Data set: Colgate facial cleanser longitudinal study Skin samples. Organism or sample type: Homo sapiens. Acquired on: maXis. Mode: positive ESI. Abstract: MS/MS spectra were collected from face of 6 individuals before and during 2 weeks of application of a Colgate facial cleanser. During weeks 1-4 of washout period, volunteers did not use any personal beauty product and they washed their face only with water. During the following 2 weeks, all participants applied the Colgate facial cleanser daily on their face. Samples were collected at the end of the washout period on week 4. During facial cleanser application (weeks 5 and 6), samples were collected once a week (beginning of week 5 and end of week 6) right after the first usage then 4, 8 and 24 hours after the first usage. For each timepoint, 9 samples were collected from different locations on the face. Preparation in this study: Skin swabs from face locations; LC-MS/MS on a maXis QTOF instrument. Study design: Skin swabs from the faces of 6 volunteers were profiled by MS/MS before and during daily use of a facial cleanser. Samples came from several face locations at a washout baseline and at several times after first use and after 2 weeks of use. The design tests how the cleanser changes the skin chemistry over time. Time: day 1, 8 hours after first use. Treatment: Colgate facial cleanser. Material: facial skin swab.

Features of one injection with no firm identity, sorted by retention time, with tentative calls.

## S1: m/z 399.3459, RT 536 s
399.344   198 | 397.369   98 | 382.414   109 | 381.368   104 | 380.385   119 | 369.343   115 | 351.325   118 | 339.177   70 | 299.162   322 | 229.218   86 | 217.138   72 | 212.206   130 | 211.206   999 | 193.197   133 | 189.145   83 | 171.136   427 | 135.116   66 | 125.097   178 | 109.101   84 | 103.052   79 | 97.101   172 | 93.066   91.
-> C24H47O4+; most likely C24H46O4 as [M+H]+. No structure assigned.

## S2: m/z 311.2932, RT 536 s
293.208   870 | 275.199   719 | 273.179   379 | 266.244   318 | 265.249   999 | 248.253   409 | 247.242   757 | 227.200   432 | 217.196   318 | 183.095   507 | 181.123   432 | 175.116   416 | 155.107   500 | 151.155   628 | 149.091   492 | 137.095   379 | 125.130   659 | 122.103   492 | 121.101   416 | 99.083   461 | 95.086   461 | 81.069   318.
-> Fragments with one fitting formula: 155.107 C9H15O2+, 95.086 C7H11+, 81.069 C6H9+. Formula: undetermined. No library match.

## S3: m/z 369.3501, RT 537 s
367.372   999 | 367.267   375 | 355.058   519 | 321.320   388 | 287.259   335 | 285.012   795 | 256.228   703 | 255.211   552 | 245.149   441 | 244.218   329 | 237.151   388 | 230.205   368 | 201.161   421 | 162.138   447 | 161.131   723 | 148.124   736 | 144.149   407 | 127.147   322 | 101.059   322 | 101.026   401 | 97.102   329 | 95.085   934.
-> Fragments with one fitting formula: 144.149 C7H18N3+, 127.147 C9H19+, 97.102 C7H13+, 95.085 C7H11+. Formula: undetermined. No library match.

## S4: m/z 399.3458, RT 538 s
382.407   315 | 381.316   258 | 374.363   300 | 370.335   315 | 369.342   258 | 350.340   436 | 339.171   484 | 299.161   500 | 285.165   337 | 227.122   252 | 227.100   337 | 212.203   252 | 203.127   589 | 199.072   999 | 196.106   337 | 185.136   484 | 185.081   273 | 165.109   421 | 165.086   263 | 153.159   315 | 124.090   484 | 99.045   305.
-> Ion formula probably C24H47O4+. A better scan would help confirm this. Some main peaks are unassigned, so the spectrum may be mixed.

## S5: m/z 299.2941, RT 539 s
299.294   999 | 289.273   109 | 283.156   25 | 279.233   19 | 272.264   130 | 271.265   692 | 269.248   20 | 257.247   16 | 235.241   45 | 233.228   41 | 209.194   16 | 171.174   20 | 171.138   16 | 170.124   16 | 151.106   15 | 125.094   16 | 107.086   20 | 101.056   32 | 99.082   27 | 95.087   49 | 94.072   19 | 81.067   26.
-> Composition C19H39O2+; not identified further. A better scan would help confirm this.

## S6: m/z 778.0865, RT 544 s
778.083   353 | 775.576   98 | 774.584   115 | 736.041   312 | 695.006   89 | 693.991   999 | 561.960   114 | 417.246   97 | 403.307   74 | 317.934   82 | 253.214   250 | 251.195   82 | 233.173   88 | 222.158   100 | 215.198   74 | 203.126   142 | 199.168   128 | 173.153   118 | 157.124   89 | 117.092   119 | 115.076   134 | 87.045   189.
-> Neutral losses: C3H6 to 736.041. Fragments with one fitting formula: 117.092 C6H13O2+, 87.045 C4H7O2+. Formula: undetermined. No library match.

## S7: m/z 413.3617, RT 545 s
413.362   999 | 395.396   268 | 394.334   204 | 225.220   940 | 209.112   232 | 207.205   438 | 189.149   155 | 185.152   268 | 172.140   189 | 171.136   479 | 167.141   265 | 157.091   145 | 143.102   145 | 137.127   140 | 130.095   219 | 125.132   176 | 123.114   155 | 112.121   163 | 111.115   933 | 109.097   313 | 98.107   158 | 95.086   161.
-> Ion formula probably C25H49O4+.

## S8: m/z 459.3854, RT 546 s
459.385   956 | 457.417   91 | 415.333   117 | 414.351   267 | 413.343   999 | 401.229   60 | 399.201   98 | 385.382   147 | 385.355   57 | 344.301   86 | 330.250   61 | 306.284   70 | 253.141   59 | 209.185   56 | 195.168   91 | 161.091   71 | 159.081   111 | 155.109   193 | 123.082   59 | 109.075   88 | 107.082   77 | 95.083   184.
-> Neutral losses: C2H6O to 413.343, C2H2O3 to 385.382. Fragments with one fitting formula: 109.075 C6H9N2+. Tentative formulas, best first: C30H51O3+ (32% of fragment height). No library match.

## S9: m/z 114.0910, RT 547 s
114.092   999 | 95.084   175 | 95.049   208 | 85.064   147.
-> Ion formula probably C6H12NO+.

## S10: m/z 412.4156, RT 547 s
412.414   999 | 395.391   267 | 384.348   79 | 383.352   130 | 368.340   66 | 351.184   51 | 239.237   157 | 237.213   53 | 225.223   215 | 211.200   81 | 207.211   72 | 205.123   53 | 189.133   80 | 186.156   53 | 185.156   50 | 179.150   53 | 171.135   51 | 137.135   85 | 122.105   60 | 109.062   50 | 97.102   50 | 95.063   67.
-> Ion formula probably C26H54NO2+. A better scan would help confirm this.

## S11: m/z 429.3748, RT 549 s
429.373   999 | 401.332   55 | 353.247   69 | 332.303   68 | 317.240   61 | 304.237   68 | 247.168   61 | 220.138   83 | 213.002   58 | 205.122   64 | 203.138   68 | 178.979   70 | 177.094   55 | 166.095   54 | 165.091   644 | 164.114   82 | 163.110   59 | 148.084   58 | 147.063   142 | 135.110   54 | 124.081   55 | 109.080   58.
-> Ion formula probably C29H49O2+. A better scan would help confirm this. (p = 0.85).
Fragment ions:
- m/z 165.091 C10H13O2+
- m/z 205.122 C13H17O2+
- m/z 247.168 C16H23O2+
- m/z 429.373 precursor

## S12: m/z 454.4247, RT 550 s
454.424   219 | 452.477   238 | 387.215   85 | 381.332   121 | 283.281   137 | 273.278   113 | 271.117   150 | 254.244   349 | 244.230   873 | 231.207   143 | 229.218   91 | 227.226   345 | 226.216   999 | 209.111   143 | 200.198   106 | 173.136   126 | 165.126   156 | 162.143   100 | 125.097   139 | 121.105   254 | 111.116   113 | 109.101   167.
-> Composition C28H56NO3+; not identified further. Some main peaks are unassigned, so the spectrum may be mixed.

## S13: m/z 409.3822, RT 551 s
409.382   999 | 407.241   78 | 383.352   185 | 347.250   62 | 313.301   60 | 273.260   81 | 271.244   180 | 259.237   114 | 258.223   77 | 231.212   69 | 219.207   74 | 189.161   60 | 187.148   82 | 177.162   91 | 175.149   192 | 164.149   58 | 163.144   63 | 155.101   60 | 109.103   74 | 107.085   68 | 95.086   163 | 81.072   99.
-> Ion formula probably C30H49+.

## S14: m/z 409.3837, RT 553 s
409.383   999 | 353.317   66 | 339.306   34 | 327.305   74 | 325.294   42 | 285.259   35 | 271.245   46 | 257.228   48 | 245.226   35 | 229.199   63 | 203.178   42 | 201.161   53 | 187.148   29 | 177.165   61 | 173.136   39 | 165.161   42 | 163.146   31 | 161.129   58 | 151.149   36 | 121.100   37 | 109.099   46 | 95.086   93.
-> Composition C30H49+; not identified further. A better scan would help confirm this.

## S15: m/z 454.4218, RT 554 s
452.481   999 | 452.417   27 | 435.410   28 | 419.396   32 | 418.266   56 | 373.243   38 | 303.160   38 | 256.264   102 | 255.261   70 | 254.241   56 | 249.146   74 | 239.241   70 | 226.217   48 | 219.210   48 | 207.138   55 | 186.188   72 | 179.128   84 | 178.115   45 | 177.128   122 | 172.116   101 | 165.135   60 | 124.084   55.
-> Ion formula probably C28H56NO3+. A better scan would help confirm this. Some main peaks are unassigned, so the spectrum may be mixed.

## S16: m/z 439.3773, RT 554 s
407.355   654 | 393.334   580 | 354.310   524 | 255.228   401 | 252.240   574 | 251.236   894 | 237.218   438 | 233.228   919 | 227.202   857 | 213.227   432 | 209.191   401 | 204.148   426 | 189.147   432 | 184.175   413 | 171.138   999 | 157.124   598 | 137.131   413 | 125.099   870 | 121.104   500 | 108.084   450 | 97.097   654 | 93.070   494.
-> Ion formula probably C27H51O4+.

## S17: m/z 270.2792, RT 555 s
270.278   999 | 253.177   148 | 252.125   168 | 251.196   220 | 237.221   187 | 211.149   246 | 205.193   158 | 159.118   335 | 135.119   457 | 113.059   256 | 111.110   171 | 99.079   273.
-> Ion formula probably C17H36NO+. A better scan would help confirm this. Some main peaks are unassigned, so the spectrum may be mixed.

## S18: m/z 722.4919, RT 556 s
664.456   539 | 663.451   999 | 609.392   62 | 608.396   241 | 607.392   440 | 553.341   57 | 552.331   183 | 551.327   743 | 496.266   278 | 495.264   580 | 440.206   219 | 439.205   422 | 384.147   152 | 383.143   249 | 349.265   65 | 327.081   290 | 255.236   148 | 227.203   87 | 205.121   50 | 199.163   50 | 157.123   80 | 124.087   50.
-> Ion formula probably C44H69NO5P+. (p = 0.58).
Fragment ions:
- m/z 157.123 C9H17O2+
- m/z 205.121 C13H17O2+
- m/z 439.205 C26H32O4P+
- m/z 495.264 C30H40O4P+
- m/z 551.327 C34H48O4P+
- m/z 553.341 C34H50O4P+
- m/z 607.392 C38H56O4P+
- m/z 663.451 C42H64O4P+ (C2H5NO lost)

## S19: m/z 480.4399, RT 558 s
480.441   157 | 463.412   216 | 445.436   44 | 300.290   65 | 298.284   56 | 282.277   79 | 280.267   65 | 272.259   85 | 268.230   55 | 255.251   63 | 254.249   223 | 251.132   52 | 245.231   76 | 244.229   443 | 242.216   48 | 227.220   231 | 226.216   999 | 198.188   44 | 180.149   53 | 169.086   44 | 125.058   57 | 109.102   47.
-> C30H58NO3+; most likely C30H57NO3 as [M+H]+. No structure assigned. Likely class: Sphingolipids. (p = 0.72).
Fragment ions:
- m/z 109.102 C8H13+
- m/z 125.058 C7H9O2+
- m/z 169.086 C9H13O3+
- m/z 226.216 C14H28NO+
- m/z 254.249 C16H32NO+
- m/z 272.259 C16H34NO2+
- m/z 282.277 C18H36NO+
- m/z 300.290 C18H38NO2+
- m/z 463.412 C30H55O3+ (NH3 lost)
- m/z 480.441 precursor

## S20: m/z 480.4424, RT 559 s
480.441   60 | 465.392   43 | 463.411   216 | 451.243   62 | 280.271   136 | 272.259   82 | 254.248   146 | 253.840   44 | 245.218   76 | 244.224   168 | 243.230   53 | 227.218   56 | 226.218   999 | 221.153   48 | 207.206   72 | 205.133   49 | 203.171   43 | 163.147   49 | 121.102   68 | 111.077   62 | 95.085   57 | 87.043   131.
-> Ion formula probably C30H58NO3+.

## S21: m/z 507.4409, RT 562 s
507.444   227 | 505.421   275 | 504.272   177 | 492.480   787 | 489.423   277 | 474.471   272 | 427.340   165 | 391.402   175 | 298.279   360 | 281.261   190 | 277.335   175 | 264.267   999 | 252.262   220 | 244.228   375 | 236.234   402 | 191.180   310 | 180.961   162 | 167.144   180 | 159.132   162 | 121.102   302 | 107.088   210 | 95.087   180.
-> Fragments with one fitting formula: 167.144 C11H19O+, 121.102 C9H13+. Formula: undetermined. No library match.

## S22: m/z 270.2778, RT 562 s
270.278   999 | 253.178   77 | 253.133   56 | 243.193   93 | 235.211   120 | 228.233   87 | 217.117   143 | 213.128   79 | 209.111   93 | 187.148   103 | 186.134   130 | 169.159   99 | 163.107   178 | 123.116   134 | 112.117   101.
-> Ion formula probably C17H36NO+. A better scan would help confirm this.
